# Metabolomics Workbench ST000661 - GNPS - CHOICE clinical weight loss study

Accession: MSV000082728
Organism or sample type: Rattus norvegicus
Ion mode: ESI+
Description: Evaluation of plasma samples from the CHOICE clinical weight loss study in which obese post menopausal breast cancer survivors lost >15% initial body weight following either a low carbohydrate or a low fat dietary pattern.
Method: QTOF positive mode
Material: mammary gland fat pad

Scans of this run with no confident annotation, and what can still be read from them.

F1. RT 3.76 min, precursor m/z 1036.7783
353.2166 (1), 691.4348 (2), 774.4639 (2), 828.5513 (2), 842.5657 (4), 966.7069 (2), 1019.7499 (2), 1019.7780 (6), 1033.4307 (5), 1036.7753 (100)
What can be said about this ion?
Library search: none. No formula scored well. Neutral losses: NH3 to 1019.7499.

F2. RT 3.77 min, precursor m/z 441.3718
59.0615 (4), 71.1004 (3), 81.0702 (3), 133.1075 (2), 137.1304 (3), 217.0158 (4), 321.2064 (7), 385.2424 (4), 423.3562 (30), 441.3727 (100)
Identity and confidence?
Best ion formula, uncertain: C30H49O2+.

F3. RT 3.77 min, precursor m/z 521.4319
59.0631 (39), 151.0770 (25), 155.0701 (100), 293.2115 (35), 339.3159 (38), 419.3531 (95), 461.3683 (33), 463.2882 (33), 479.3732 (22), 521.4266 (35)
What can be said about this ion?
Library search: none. No formula scored well.

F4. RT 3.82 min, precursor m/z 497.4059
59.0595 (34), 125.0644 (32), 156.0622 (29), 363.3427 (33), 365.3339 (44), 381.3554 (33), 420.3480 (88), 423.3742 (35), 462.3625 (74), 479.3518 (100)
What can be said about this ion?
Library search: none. No formula scored well. Low-mass fragments fit 59.0595 C2H7N2+.

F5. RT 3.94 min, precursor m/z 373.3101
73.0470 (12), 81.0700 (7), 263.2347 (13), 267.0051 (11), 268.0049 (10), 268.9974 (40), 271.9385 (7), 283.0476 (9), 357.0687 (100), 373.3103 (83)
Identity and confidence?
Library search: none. No formula scored well. Low-mass fragments fit 81.0700 C6H9+.

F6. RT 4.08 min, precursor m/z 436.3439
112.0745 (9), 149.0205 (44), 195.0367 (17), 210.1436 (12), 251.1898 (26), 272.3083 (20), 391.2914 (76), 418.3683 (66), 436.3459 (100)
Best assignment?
Composition C26H46NO4+; not identified further. This scan alone may not settle the call.

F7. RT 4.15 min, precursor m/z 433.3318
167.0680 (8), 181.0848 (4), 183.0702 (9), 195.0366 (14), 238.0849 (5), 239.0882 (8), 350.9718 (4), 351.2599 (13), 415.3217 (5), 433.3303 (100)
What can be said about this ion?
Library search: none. No formula scored well. Neutral losses: H2O to 415.3217.

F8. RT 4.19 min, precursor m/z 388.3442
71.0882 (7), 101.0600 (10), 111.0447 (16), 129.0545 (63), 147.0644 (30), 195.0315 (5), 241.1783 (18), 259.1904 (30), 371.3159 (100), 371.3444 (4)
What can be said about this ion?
Likely Di(2-ethylhexyl) adipate, CCCCC(CC)COC(=O)CCCCC(=O)OCC(CC)CCCC (C22H42O4, [M+NH4]+). Class: Fatty Acyls.
Ranked candidates for C22H42O4 [M+NH4]+: Di(2-ethylhexyl) adipate, CCCCC(CC)COC(=O)CCCCC(=O)OCC(CC)CCCC 85%; Dioctyl adipate, CCCCCCCCOC(=O)CCCCC(=O)OCCCCCCCC 7%; none of these 8%

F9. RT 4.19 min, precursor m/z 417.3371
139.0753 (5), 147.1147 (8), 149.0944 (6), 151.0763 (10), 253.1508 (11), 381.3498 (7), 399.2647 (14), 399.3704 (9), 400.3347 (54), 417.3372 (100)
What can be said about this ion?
Likely formula C27H44O3 ([M+H]+, ion C27H45O3+).
Ranked candidates for C27H44O3 [M+H]+: Secalciferol, C=C1CCC(O)CC1=CC=C1CCCC2(C)C1CCC2C(C)CCC(O)C(C)(C)O 23%; Tacalcitol, C=C1C(=CC=C2CCCC3(C)C2CCC3C(C)CCC(O)C(C)C)CC(O)CC1O 11%; Paricalcitol, CC(C=CC(C)C(C)(C)O)C1CCC2C(=CC=C3CC(O)CC(O)C3)CCCC21C 7%; C=C1CCC(O)CC1=CC=C1CCCC2(C)C1CCC2C(C)CCCC(C)C(O)O 4%; none of these 55%

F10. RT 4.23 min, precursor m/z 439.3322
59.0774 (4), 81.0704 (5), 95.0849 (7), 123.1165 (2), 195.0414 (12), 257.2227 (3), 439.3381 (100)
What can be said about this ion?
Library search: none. No formula scored well. Low-mass fragments fit 123.1165 C9H15+, 81.0704 C6H9+.

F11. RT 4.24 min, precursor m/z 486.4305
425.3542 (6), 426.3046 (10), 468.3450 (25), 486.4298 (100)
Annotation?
Best ion formula, uncertain: C32H56NO2+.

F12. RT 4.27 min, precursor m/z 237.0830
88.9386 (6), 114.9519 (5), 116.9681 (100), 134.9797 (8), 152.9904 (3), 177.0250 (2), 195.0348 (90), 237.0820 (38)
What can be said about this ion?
Probably not a sample metabolite as such: calcium adduct ion, CaC8H21O3S+.

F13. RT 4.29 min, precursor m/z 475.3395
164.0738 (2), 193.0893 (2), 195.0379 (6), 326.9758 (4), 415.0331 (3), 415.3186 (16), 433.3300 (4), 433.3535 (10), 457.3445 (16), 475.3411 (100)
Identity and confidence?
Composition C27H48NaO5+; not identified further. Another ion of the same compound would help confirm this.

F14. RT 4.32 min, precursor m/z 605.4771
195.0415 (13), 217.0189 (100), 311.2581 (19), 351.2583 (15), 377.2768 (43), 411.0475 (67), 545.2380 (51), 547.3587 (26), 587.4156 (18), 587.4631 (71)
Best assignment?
Best ion formula, uncertain: C37H65O6+.

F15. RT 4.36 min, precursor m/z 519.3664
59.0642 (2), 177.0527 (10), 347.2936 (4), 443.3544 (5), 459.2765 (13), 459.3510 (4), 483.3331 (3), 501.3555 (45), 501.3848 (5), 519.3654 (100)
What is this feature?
Fragments: 501.3555 C29H50NaO5+, 443.3544 C29H47O3+, 177.0527 C8H10NaO3+. Best ion formula, uncertain: C29H52NaO6+.
Ranked candidates for C29H52O6 [M+Na]+: CCCCCCCCCCCCCCCCC(O)CC1CC(O)CC2(CC3OC(=O)CCC3O2)O1 (in silico) 17%; none of these 83%
